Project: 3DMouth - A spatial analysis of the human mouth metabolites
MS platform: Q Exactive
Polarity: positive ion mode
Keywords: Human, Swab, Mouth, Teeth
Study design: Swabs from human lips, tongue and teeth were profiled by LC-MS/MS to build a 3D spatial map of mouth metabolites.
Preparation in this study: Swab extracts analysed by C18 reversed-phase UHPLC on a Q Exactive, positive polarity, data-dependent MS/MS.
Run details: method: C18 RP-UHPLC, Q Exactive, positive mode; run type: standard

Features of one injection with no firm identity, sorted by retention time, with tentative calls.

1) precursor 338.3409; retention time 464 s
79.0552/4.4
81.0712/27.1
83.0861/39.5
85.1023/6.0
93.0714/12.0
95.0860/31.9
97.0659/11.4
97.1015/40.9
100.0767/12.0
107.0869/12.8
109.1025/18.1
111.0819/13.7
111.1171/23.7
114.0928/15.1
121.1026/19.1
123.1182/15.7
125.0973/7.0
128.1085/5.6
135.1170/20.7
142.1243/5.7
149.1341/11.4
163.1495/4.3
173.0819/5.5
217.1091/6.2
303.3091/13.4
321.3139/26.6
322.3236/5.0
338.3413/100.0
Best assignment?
Ion C22H44NO+, likely [M+H]+ of C22H43NO; structure open. Likely class: Fatty Acyls.
Annotated peaks: 79.0552 C6H7+; 81.0712 C6H9+; 83.0861 C6H11+; 85.1023 C6H13+; 93.0714 C7H9+; 95.0860 C7H11+; 97.0659 C6H9O+; 97.1015 C7H13+; 100.0767 C5H10NO+; 107.0869 C8H11+; 109.1025 C8H13+; 111.0819 C7H11O+; 111.1171 C8H15+; 114.0928 C6H12NO+; 121.1026 C9H13+; 123.1182 C9H15+; 125.0973 C8H13O+; 128.1085 C7H14NO+; 135.1170 C10H15+; 142.1243 C8H16NO+; 149.1341 C11H17+; 163.1495 C12H19+; 303.3091 C22H39+; 321.3139 C22H41O+; 338.3413 precursor

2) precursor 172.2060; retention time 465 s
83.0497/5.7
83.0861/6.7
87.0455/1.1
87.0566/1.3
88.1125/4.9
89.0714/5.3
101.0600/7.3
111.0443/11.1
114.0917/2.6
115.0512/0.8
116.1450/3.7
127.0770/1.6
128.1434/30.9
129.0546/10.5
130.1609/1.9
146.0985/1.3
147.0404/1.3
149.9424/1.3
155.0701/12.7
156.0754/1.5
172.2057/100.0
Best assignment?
Best ion formula, uncertain: C11H26N+. This spectrum alone may not be enough to confirm it.

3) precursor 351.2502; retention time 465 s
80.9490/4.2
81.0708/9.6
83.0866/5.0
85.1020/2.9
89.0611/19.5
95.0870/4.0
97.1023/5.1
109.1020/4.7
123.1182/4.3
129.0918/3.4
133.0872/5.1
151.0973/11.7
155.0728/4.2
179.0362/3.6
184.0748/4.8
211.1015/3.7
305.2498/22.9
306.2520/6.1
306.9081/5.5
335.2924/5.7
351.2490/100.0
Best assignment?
Best ion formula, uncertain: C19H36NaO4+.
Annotated peaks: 81.0708 C6H9+; 83.0866 C6H11+; 85.1020 C6H13+; 95.0870 C7H11+; 97.1023 C7H13+; 109.1020 C8H13+; 123.1182 C9H15+; 129.0918 C7H13O2+; 151.0973 C6H15O4+; 351.2490 precursor
